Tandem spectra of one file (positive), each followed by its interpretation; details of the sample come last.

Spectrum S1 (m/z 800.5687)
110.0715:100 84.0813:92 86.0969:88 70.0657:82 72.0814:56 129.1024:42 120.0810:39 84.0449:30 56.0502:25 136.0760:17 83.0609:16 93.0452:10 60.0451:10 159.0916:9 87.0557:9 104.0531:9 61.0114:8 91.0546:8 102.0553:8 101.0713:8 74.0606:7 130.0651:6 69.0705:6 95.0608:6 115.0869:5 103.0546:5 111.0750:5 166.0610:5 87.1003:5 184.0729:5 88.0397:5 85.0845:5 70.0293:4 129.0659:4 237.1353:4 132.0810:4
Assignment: Low-mass fragments fit 159.0916 C10H11N2+, 130.0651 C9H8N+, 120.0810 C8H10N+, 115.0869 C5H11N2O+, 103.0546 C8H7+, 102.0553 C4H8NO2+, 101.0713 C4H9N2O+, 95.0608 C5H7N2+, 93.0452 C5H5N2+, 91.0546 C7H7+, 87.0557 C3H7N2O+, 86.0969 C5H12N+, 84.0813 C5H10N+, 84.0449 C4H6NO+, 83.0609 C4H7N2+, 74.0606 C3H8NO+, 72.0814 C4H10N+, 70.0657 C4H8N+, 69.0705 C5H9+, 60.0451 C2H6NO+, 56.0502 C3H6N+. No confident formula. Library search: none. Eluted at 354 s.

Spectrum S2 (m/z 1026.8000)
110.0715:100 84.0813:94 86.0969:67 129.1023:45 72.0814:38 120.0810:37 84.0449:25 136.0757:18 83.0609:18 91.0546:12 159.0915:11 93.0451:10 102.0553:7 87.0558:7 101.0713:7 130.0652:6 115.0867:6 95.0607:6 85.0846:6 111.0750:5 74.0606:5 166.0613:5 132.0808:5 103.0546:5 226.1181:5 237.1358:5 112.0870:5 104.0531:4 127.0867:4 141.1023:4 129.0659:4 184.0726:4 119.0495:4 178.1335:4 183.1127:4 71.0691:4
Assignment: Low-mass fragments fit 159.0915 C10H11N2+, 130.0652 C9H8N+, 120.0810 C8H10N+, 115.0867 C5H11N2O+, 102.0553 C4H8NO2+, 101.0713 C4H9N2O+, 95.0607 C5H7N2+, 93.0451 C5H5N2+, 91.0546 C7H7+, 87.0558 C3H7N2O+, 86.0969 C5H12N+, 84.0813 C5H10N+, 84.0449 C4H6NO+, 83.0609 C4H7N2+, 74.0606 C3H8NO+, 72.0814 C4H10N+. No confident formula. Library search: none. Eluted at 354 s.

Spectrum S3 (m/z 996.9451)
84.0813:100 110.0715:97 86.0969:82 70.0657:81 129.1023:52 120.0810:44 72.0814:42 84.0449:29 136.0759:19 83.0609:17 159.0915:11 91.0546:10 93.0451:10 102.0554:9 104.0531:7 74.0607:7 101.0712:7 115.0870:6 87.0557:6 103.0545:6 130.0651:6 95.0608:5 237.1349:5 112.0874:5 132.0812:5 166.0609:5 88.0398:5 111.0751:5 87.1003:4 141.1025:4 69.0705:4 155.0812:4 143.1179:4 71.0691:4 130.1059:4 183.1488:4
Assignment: Low-mass fragments fit 159.0915 C10H11N2+, 130.0651 C9H8N+, 120.0810 C8H10N+, 115.0870 C5H11N2O+, 103.0545 C8H7+, 102.0554 C4H8NO2+, 101.0712 C4H9N2O+, 95.0608 C5H7N2+, 93.0451 C5H5N2+, 91.0546 C7H7+, 87.0557 C3H7N2O+, 86.0969 C5H12N+, 84.0813 C5H10N+, 84.0449 C4H6NO+, 83.0609 C4H7N2+, 74.0607 C3H8NO+, 72.0814 C4H10N+, 70.0657 C4H8N+. No confident formula. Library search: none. Eluted at 354 s.

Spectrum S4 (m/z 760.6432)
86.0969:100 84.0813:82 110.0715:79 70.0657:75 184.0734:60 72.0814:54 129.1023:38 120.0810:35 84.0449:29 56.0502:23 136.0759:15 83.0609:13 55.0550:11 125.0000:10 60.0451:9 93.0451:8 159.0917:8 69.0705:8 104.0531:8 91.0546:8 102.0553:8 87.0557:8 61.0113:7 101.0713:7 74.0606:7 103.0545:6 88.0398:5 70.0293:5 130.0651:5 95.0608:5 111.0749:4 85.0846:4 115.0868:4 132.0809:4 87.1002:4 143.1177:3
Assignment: Low-mass fragments fit 159.0917 C10H11N2+, 120.0810 C8H10N+, 103.0545 C8H7+, 102.0553 C4H8NO2+, 101.0713 C4H9N2O+, 93.0451 C5H5N2+, 91.0546 C7H7+, 87.0557 C3H7N2O+, 86.0969 C5H12N+, 84.0813 C5H10N+, 84.0449 C4H6NO+, 83.0609 C4H7N2+, 74.0606 C3H8NO+, 72.0814 C4H10N+, 70.0657 C4H8N+, 69.0705 C5H9+, 60.0451 C2H6NO+, 56.0502 C3H6N+, 55.0550 C4H7+. No confident formula. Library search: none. Eluted at 355 s.

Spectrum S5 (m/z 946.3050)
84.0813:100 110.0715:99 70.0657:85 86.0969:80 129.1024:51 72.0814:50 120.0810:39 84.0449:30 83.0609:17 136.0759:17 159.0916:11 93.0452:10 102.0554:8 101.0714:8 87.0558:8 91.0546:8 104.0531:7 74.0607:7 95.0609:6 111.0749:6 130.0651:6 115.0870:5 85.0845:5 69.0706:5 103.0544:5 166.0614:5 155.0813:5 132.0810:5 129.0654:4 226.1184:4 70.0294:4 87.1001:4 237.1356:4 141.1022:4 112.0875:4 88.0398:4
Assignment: Low-mass fragments fit 159.0916 C10H11N2+, 130.0651 C9H8N+, 120.0810 C8H10N+, 115.0870 C5H11N2O+, 102.0554 C4H8NO2+, 101.0714 C4H9N2O+, 95.0609 C5H7N2+, 93.0452 C5H5N2+, 91.0546 C7H7+, 87.0558 C3H7N2O+, 86.0969 C5H12N+, 84.0813 C5H10N+, 84.0449 C4H6NO+, 83.0609 C4H7N2+, 74.0607 C3H8NO+, 72.0814 C4H10N+, 70.0657 C4H8N+, 69.0706 C5H9+. No confident formula. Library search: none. Eluted at 356 s.

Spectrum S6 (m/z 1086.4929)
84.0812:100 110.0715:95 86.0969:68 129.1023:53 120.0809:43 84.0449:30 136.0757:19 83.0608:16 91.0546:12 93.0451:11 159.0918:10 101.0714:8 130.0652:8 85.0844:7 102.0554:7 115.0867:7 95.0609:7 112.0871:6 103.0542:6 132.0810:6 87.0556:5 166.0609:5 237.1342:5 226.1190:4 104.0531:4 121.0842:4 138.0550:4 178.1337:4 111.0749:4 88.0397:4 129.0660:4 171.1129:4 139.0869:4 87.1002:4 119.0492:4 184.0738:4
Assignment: Low-mass fragments fit 159.0918 C10H11N2+, 132.0810 C9H10N+, 130.0652 C9H8N+, 120.0809 C8H10N+, 115.0867 C5H11N2O+, 103.0542 C8H7+, 102.0554 C4H8NO2+, 101.0714 C4H9N2O+, 95.0609 C5H7N2+, 93.0451 C5H5N2+, 91.0546 C7H7+, 87.0556 C3H7N2O+, 86.0969 C5H12N+, 84.0812 C5H10N+, 84.0449 C4H6NO+, 83.0608 C4H7N2+. No confident formula. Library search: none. Eluted at 356 s.

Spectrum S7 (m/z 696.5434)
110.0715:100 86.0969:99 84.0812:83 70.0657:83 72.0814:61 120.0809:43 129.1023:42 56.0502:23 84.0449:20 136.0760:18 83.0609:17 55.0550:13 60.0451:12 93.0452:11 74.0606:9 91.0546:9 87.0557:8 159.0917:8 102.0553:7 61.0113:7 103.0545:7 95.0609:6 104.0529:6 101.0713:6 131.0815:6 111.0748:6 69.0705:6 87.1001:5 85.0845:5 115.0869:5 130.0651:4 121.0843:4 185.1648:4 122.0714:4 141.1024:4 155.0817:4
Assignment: Low-mass fragments fit 159.0917 C10H11N2+, 131.0815 C5H11N2O2+, 120.0809 C8H10N+, 115.0869 C5H11N2O+, 103.0545 C8H7+, 102.0553 C4H8NO2+, 101.0713 C4H9N2O+, 95.0609 C5H7N2+, 93.0452 C5H5N2+, 91.0546 C7H7+, 87.0557 C3H7N2O+, 86.0969 C5H12N+, 84.0812 C5H10N+, 84.0449 C4H6NO+, 83.0609 C4H7N2+, 74.0606 C3H8NO+, 72.0814 C4H10N+, 70.0657 C4H8N+, 69.0705 C5H9+, 60.0451 C2H6NO+, 56.0502 C3H6N+, 55.0550 C4H7+. No confident formula. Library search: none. Eluted at 358 s.

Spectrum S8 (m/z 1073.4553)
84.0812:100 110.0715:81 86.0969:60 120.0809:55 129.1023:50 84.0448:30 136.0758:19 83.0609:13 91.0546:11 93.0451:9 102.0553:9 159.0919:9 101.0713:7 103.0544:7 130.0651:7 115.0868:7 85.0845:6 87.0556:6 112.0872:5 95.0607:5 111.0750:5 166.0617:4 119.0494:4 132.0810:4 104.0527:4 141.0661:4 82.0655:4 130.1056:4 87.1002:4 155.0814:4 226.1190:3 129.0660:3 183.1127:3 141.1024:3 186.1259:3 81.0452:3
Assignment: Low-mass fragments fit 159.0919 C10H11N2+, 130.0651 C9H8N+, 120.0809 C8H10N+, 115.0868 C5H11N2O+, 103.0544 C8H7+, 102.0553 C4H8NO2+, 101.0713 C4H9N2O+, 95.0607 C5H7N2+, 93.0451 C5H5N2+, 91.0546 C7H7+, 87.0556 C3H7N2O+, 86.0969 C5H12N+, 84.0812 C5H10N+, 84.0448 C4H6NO+, 83.0609 C4H7N2+. No confident formula. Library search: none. Eluted at 360 s.

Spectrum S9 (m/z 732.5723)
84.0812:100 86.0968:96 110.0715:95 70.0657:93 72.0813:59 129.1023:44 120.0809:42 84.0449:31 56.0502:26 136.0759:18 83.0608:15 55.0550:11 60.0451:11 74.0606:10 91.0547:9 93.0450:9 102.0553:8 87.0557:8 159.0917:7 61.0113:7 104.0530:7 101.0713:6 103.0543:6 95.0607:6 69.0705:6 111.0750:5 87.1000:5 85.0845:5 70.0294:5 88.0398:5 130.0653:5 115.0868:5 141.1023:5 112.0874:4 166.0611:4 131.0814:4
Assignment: Low-mass fragments fit 159.0917 C10H11N2+, 120.0809 C8H10N+, 103.0543 C8H7+, 102.0553 C4H8NO2+, 101.0713 C4H9N2O+, 95.0607 C5H7N2+, 93.0450 C5H5N2+, 91.0547 C7H7+, 87.0557 C3H7N2O+, 86.0968 C5H12N+, 84.0812 C5H10N+, 84.0449 C4H6NO+, 83.0608 C4H7N2+, 74.0606 C3H8NO+, 72.0813 C4H10N+, 70.0657 C4H8N+, 70.0294 C3H4NO+, 69.0705 C5H9+, 60.0451 C2H6NO+, 56.0502 C3H6N+, 55.0550 C4H7+. No confident formula. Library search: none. Eluted at 361 s.

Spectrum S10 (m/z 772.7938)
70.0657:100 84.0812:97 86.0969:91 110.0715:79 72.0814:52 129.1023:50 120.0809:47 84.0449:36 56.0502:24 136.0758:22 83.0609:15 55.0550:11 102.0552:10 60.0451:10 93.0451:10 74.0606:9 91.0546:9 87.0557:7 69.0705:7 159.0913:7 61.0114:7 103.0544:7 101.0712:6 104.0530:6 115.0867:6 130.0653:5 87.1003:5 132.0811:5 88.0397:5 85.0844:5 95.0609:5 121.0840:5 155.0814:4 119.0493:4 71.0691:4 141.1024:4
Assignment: Low-mass fragments fit 159.0913 C10H11N2+, 132.0811 C9H10N+, 130.0653 C9H8N+, 120.0809 C8H10N+, 115.0867 C5H11N2O+, 103.0544 C8H7+, 102.0552 C4H8NO2+, 101.0712 C4H9N2O+, 95.0609 C5H7N2+, 93.0451 C5H5N2+, 91.0546 C7H7+, 88.0397 C3H6NO2+, 87.0557 C3H7N2O+, 86.0969 C5H12N+, 84.0812 C5H10N+, 84.0449 C4H6NO+, 83.0609 C4H7N2+, 74.0606 C3H8NO+, 72.0814 C4H10N+, 70.0657 C4H8N+, 69.0705 C5H9+, 60.0451 C2H6NO+, 56.0502 C3H6N+, 55.0550 C4H7+. No confident formula. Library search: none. Eluted at 363 s.

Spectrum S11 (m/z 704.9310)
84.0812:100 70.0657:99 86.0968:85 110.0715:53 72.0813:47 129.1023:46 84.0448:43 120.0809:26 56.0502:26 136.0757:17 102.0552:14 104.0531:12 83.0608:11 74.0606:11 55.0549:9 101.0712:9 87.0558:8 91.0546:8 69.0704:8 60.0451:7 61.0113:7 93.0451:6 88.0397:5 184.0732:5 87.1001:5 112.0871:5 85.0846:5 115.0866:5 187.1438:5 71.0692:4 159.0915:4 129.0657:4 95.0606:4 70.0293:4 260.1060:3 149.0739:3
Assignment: Low-mass fragments fit 120.0809 C8H10N+, 102.0552 C4H8NO2+, 101.0712 C4H9N2O+, 93.0451 C5H5N2+, 91.0546 C7H7+, 87.0558 C3H7N2O+, 86.0968 C5H12N+, 84.0812 C5H10N+, 84.0448 C4H6NO+, 83.0608 C4H7N2+, 74.0606 C3H8NO+, 72.0813 C4H10N+, 70.0657 C4H8N+, 69.0704 C5H9+, 60.0451 C2H6NO+, 56.0502 C3H6N+, 55.0549 C4H7+. No confident formula. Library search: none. Eluted at 363 s.

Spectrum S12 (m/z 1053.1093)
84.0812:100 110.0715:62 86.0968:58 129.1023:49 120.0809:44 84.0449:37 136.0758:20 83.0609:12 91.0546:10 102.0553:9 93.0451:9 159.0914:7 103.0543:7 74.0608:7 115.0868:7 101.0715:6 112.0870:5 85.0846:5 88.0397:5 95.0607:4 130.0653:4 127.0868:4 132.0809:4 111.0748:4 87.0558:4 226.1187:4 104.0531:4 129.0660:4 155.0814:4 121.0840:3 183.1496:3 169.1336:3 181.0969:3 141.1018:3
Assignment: Low-mass fragments fit 159.0914 C10H11N2+, 120.0809 C8H10N+, 115.0868 C5H11N2O+, 112.0870 C5H10N3+, 103.0543 C8H7+, 102.0553 C4H8NO2+, 101.0715 C4H9N2O+, 93.0451 C5H5N2+, 91.0546 C7H7+, 86.0968 C5H12N+, 84.0812 C5H10N+, 84.0449 C4H6NO+, 83.0609 C4H7N2+, 74.0608 C3H8NO+. No confident formula. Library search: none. Eluted at 363 s.

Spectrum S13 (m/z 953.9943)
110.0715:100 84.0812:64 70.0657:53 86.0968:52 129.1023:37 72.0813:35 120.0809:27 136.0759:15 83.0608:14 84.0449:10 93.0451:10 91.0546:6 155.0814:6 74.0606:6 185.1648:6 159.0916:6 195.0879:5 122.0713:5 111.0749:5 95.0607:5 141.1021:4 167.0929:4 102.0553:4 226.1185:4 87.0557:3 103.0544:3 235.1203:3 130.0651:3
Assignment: Low-mass fragments fit 159.0916 C10H11N2+, 122.0713 C6H8N3+, 120.0809 C8H10N+, 93.0451 C5H5N2+, 91.0546 C7H7+, 86.0968 C5H12N+, 84.0812 C5H10N+, 84.0449 C4H6NO+, 83.0608 C4H7N2+, 74.0606 C3H8NO+, 72.0813 C4H10N+, 70.0657 C4H8N+. No confident formula. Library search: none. Eluted at 366 s.

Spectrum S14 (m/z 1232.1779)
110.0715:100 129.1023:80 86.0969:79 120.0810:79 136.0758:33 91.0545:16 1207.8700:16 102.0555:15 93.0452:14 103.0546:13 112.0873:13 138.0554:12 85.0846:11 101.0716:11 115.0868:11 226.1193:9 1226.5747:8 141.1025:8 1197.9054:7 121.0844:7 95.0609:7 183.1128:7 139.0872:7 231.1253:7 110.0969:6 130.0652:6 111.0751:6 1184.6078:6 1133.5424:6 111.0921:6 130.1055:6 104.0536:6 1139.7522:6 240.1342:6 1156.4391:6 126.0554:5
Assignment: Low-mass fragments fit 139.0872 C7H11N2O+, 130.0652 C9H8N+, 120.0810 C8H10N+, 115.0868 C5H11N2O+, 111.0921 C6H11N2+, 110.0969 C7H12N+, 103.0546 C8H7+, 102.0555 C4H8NO2+, 101.0716 C4H9N2O+, 95.0609 C5H7N2+, 93.0452 C5H5N2+, 91.0545 C7H7+, 86.0969 C5H12N+. No confident formula. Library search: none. Eluted at 366 s.

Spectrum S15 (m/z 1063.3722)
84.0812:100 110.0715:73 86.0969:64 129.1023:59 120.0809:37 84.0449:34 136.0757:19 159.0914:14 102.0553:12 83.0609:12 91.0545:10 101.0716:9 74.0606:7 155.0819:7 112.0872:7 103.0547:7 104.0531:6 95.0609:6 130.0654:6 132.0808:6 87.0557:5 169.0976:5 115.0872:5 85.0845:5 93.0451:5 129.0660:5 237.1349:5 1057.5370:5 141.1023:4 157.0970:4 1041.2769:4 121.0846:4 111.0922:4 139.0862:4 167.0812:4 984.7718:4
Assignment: Low-mass fragments fit 159.0914 C10H11N2+, 132.0808 C9H10N+, 130.0654 C9H8N+, 120.0809 C8H10N+, 115.0872 C5H11N2O+, 103.0547 C8H7+, 102.0553 C4H8NO2+, 101.0716 C4H9N2O+, 95.0609 C5H7N2+, 93.0451 C5H5N2+, 91.0545 C7H7+, 87.0557 C3H7N2O+, 86.0969 C5H12N+, 84.0812 C5H10N+, 84.0449 C4H6NO+, 83.0609 C4H7N2+, 74.0606 C3H8NO+. No confident formula. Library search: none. Eluted at 367 s.

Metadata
Species: Golden Syrian hamster
MS platform: Q Exactive Plus
Run details: health: infected with Leishmania donovani; method: C8 column, positive mode, Q Exactive Plus; material: spleen; treatment: antibiotics
Data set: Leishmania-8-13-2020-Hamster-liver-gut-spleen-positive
